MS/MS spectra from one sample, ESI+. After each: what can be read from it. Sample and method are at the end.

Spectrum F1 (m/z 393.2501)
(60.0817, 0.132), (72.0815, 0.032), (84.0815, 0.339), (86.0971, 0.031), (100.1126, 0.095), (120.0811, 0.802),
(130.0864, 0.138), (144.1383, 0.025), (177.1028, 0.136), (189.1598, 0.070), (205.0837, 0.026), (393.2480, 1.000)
Low-mass fragments fit 130.0864 C6H12NO2+, 120.0811 C8H10N+, 100.1126 C6H14N+. Commonly read as 120.0811 (phenylalanine immonium), though other structures fit. No formula scored well. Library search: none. CE 27.5.

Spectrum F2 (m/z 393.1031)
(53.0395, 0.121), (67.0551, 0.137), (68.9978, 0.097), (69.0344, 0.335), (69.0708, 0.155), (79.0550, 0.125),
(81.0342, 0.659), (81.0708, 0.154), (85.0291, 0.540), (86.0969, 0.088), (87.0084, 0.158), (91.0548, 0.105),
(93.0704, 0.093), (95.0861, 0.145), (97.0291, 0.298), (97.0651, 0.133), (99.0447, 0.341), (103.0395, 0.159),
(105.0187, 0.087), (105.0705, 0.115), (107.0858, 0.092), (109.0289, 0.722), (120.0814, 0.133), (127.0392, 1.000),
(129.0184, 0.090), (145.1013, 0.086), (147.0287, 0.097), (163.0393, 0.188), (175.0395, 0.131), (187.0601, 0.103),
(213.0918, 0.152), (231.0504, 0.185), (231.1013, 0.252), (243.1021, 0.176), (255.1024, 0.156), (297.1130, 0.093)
Losses from the precursor: C6H10O5 to 231.0504. Low-mass fragments fit 145.1013 C11H13+, 129.0184 C5H5O4+, 127.0392 C6H7O3+, 120.0814 C8H10N+, 109.0289 C6H5O2+, 107.0858 C8H11+, 105.0705 C8H9+, 105.0187 C3H5O4+, 103.0395 C4H7O3+, 99.0447 C5H7O2+, 97.0651 C6H9O+, 97.0291 C5H5O2+, 95.0861 C7H11+, 93.0704 C7H9+, 91.0548 C7H7+, 86.0969 C5H12N+, 85.0291 C4H5O2+. No formula scored well. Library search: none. CE 27.5.

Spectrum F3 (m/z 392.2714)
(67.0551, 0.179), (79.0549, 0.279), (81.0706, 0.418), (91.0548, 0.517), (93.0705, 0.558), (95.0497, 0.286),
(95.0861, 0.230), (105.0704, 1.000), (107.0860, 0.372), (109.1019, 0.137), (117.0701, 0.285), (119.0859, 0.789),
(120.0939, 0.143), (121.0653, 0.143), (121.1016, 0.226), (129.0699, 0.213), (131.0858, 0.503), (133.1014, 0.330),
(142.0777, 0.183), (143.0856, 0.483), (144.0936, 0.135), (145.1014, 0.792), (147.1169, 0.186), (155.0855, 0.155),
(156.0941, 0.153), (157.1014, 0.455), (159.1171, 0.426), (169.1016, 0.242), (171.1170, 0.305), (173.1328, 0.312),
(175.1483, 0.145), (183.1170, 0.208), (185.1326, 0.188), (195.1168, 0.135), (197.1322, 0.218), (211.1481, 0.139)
Low-mass fragments fit 173.1328 C13H17+, 171.1170 C13H15+, 169.1016 C13H13+, 159.1171 C12H15+, 157.1014 C12H13+, 155.0855 C12H11+, 147.1169 C11H15+, 145.1014 C11H13+, 143.0856 C11H11+, 133.1014 C10H13+, 131.0858 C10H11+, 129.0699 C10H9+, 121.1016 C9H13+, 121.0653 C8H9O+, 119.0859 C9H11+, 117.0701 C9H9+, 109.1019 C8H13+, 107.0860 C8H11+, 105.0704 C8H9+, 95.0861 C7H11+, 95.0497 C6H7O+, 93.0705 C7H9+, 91.0548 C7H7+. Commonly read as 91.0548 (benzyl or tropylium), though other structures fit. Candidate ion formulas, none certain: C23H39NO2P+ (95% of fragment height). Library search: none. CE 27.5.

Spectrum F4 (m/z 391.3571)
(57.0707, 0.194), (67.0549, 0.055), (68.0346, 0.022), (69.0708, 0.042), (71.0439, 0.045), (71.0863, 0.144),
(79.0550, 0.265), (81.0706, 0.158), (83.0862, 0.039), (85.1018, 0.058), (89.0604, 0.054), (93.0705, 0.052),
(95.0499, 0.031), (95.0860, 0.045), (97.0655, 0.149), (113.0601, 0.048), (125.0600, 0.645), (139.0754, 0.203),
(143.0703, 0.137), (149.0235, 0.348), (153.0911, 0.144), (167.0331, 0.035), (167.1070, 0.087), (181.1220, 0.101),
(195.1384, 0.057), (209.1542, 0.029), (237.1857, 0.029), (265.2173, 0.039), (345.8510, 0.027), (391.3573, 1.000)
Ion formula probably C26H47O2+. (p = 0.74). CE 27.5.
Fragment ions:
  391.3573 C26H47O2+ precursor
  265.2173 C17H29O2+
  237.1857 C15H25O2+
  209.1542 C13H21O2+
  195.1384 C12H19O2+
  181.1220 C11H17O2+
  167.1070 C10H15O2+
  153.0911 C9H13O2+
  139.0754 C8H11O2+
  125.0600 C7H9O2+
  113.0601 C6H9O2+
  97.0655 C6H9O+
  95.0860 C7H11+
  95.0499 C6H7O+
  93.0705 C7H9+
  85.1018 C6H13+
  83.0862 C6H11+
  81.0706 C6H9+
  79.0550 C6H7+
  71.0863 C5H11+
  69.0708 C5H9+
  67.0549 C5H7+
  57.0707 C4H9+

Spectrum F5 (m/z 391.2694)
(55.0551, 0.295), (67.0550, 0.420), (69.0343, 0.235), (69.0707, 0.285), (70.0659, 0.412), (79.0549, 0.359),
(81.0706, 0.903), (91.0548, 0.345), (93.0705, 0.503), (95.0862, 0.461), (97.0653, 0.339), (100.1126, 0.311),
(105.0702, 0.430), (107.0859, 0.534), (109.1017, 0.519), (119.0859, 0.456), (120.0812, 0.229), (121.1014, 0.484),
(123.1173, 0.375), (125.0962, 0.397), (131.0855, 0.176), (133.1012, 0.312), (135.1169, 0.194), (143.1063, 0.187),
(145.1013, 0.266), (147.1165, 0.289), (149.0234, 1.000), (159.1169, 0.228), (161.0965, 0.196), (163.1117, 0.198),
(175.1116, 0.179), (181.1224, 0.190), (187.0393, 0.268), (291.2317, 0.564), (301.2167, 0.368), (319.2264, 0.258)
Low-mass fragments fit 163.1117 C11H15O+, 159.1169 C12H15+, 145.1013 C11H13+, 135.1169 C10H15+, 133.1012 C10H13+, 131.0855 C10H11+, 125.0962 C8H13O+, 123.1173 C9H15+, 121.1014 C9H13+, 120.0812 C8H10N+, 119.0859 C9H11+, 109.1017 C8H13+, 107.0859 C8H11+, 105.0702 C8H9+, 100.1126 C6H14N+, 97.0653 C6H9O+, 95.0862 C7H11+, 93.0705 C7H9+, 91.0548 C7H7+, 81.0706 C6H9+, 79.0549 C6H7+. Commonly read as 120.0812 (phenylalanine immonium), 91.0548 (benzyl or tropylium), though other structures fit. No formula scored well. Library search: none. CE 27.5.

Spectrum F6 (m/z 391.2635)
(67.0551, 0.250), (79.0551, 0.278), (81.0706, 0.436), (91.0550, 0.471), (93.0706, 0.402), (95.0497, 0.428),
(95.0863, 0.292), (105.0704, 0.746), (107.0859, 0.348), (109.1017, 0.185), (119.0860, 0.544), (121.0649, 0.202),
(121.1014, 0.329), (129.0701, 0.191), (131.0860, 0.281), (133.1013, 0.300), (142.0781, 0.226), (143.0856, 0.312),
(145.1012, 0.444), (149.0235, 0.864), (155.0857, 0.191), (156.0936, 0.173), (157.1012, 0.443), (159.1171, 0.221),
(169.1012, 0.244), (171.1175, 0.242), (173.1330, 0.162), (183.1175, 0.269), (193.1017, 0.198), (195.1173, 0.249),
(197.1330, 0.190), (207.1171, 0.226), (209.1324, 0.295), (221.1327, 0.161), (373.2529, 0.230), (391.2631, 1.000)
Losses from the precursor: H2O to 373.2529. Low-mass fragments fit 173.1330 C13H17+, 171.1175 C13H15+, 169.1012 C13H13+, 159.1171 C12H15+, 157.1012 C12H13+, 155.0857 C12H11+, 145.1012 C11H13+, 143.0856 C11H11+, 133.1013 C10H13+, 131.0860 C10H11+, 129.0701 C10H9+, 121.1014 C9H13+, 121.0649 C8H9O+, 119.0860 C9H11+, 109.1017 C8H13+, 107.0859 C8H11+, 105.0704 C8H9+, 95.0497 C6H7O+, 93.0706 C7H9+, 81.0706 C6H9+. No formula scored well. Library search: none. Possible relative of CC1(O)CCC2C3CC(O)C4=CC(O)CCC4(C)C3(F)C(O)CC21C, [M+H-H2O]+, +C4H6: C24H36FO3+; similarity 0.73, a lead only. CE 27.5.

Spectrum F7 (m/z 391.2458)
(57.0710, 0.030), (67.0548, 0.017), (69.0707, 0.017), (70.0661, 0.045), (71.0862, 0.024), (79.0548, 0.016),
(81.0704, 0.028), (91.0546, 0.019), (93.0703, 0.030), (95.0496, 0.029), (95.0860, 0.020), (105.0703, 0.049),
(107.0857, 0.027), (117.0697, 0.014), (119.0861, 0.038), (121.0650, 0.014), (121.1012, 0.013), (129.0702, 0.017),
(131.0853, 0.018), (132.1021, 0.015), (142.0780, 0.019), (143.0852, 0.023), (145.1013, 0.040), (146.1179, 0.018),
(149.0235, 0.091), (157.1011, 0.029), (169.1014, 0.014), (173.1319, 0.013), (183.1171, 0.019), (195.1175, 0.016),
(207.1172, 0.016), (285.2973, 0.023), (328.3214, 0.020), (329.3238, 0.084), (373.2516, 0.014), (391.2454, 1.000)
Low-mass fragments fit 169.1014 C13H13+, 157.1011 C12H13+, 146.1179 C7H16NO2+, 145.1013 C11H13+, 132.1021 C6H14NO2+, 131.0853 C10H11+, 129.0702 C10H9+, 121.1012 C9H13+, 121.0650 C8H9O+, 119.0861 C9H11+, 117.0697 C9H9+, 107.0857 C8H11+, 105.0703 C8H9+, 95.0860 C7H11+, 95.0496 C6H7O+, 93.0703 C7H9+, 91.0546 C7H7+, 81.0704 C6H9+, 79.0548 C6H7+, 67.0548 C5H7+. Commonly read as 91.0546 (benzyl or tropylium), though other structures fit. No formula scored well. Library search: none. CE 27.5.

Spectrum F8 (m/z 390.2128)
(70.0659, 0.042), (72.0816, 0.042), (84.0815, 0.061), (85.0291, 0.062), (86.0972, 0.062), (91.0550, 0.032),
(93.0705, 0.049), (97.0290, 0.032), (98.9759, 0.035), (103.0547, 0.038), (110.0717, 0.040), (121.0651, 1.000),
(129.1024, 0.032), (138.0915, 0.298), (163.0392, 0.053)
Candidate ion formulas, none certain: C18H32NO8+ (63% of fragment height). Assuming C18H32NO8+: assigned ions: 163.0392 C9H7O3+, 121.0651 C8H9O+, 93.0705 C7H9+, 85.0291 C4H5O2+. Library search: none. CE 27.5.

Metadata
Organism listed for the study: Ficus carica
MS platform: Q Exactive
Project: Reference metabolome of Ficus carica, several tissues, redundant spectra removed
